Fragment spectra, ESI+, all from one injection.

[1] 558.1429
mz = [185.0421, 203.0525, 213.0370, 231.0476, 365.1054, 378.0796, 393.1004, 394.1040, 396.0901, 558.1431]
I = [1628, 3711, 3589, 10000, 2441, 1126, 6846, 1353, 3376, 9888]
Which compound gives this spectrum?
Fragments: 393.1004 C13H22NaO12+, 231.0476 C7H12NaO7+, 203.0525 C6H12NaO6+. Likely formula C21H29NO15 ([M+Na]+, ion C21H29NNaO15+). tR 34 s.

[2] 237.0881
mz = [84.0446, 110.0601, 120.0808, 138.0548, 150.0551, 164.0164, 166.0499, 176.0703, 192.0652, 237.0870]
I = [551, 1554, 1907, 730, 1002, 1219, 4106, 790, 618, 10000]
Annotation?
Probably not a sample metabolite as such: calcium adduct ion, CaC5H17N4O4+. tR 36 s.

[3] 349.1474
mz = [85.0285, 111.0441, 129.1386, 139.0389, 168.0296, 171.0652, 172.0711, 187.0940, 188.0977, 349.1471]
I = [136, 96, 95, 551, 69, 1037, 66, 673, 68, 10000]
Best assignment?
Fragments: 187.0940 C7H16NaO4+, 171.0652 C8H11O4+, 139.0389 C7H7O3+, 111.0441 C6H7O2+, 85.0285 C4H5O2+. Likely formula C13H26O9 ([M+Na]+, ion C13H26NaO9+). tR 37 s.

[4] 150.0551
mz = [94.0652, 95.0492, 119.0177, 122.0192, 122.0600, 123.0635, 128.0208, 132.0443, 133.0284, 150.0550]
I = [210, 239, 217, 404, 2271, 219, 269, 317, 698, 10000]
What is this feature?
Likely formula C8H7NO2 ([M+H]+, ion C8H8NO2+). tR 36 s.

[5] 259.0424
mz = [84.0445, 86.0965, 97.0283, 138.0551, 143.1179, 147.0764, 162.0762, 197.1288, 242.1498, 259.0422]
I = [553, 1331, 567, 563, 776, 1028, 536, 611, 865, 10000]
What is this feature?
Fragments with one fitting formula: 138.0551 C7H8NO2+, 84.0445 C4H6NO+. tR 35 s.

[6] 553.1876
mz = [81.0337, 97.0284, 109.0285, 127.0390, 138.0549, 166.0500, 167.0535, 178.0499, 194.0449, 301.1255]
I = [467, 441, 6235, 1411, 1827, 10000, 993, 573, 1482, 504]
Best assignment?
Fragments: 194.0449 C9H8NO4+, 166.0500 C8H8NO3+, 138.0549 C7H8NO2+, 109.0285 C6H5O2+. Best ion formula, uncertain: C21H33N2O15+. tR 36 s.

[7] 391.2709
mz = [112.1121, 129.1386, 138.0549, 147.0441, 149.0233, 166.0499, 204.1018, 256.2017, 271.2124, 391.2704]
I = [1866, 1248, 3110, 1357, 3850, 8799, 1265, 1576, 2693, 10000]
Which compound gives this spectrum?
Fragment formulas: 271.2124 C13H27N4O2+, 166.0499 C8H8NO3+, 149.0233 C8H5O3+, 138.0549 C7H8NO2+. Best ion formula, uncertain: C21H35N4O3+. tR 32 s.

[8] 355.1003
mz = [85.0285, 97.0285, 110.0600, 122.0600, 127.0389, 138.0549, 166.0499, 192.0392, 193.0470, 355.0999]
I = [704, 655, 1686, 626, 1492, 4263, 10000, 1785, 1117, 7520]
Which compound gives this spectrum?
Main product ions: 193.0470 C8H10NaO4+, 127.0389 C6H7O3+, 85.0285 C4H5O2+. Likely formula C14H20O9 ([M+Na]+, ion C14H20NaO9+). Some main peaks are unassigned, so the spectrum may be mixed. tR 35 s.

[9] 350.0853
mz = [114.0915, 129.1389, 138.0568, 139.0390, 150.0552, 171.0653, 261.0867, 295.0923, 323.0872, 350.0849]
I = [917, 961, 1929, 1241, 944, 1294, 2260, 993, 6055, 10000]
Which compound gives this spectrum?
The ion is C14H17NNaO8+. This ion alone may not settle the call. tR 33 s.

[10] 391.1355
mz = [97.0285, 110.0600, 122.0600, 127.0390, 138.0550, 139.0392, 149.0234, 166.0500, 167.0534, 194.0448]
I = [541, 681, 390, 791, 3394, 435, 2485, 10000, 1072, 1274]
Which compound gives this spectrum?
Assigned ions: 166.0500 C8H8NO3+, 138.0550 C7H8NO2+. Likely DIMBOA + O-Hex, COc1ccc2c(c1)OC(OC1OC(CO)C(O)C(O)C1O)C(=O)N2O or a close isomer (C15H19NO10, [M+NH4]+). tR 36 s.
Chance of each structure for C15H19NO10 [M+NH4]+: 71% DIMBOA + O-Hex, COc1ccc2c(c1)OC(OC1OC(CO)C(O)C(O)C1O)C(=O)N2O | 4% COc1ccc2c(c1)OC(O)C(=O)N2OC1OC(CO)C(O)C(O)C1O | 25% something else

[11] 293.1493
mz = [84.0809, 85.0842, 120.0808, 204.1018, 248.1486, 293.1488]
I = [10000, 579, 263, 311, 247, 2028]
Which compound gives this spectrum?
Best ion formula, uncertain: C15H21N2O4+. tR 34 s.

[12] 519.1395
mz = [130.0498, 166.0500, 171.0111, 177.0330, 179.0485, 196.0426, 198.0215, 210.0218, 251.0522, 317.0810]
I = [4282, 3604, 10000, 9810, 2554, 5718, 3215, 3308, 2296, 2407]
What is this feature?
Main product ions: 196.0426 C9H10NO2S+, 171.0111 C7H7O3S+, 130.0498 C5H8NO3+. Likely formula C19H26N4O11S ([M+H]+, ion C19H27N4O11S+). tR 36 s.

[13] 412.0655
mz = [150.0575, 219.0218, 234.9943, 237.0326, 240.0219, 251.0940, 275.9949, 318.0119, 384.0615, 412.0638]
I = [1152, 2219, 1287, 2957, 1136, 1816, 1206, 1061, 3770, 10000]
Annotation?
Ranked ion formulas (unconfirmed): C12H18N3O11S+ 0.35. tR 33 s.

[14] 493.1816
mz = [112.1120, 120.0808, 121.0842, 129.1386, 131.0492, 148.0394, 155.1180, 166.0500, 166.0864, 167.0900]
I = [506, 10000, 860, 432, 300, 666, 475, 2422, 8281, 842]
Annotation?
Fragments with one fitting formula: 120.0808 C8H10N+, 112.1120 C7H14N+. tR 32 s.

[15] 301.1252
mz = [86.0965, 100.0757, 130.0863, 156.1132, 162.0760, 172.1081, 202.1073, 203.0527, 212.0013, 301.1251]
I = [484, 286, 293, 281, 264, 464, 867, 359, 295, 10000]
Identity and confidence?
Fragments with one fitting formula: 130.0863 C6H12NO2+, 100.0757 C5H10NO+, 86.0965 C5H12N+. tR 35 s.

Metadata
Species: Zea mays
Acquired on: Q-Exactive
Study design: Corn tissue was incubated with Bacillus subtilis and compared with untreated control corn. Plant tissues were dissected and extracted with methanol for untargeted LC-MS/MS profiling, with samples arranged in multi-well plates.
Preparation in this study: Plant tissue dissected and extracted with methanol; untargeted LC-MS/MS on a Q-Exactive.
Material: corn plant tissue
Treatment: untreated control
Extract: methanol
Dataset: Corn-Bacillus Interaction V
Repository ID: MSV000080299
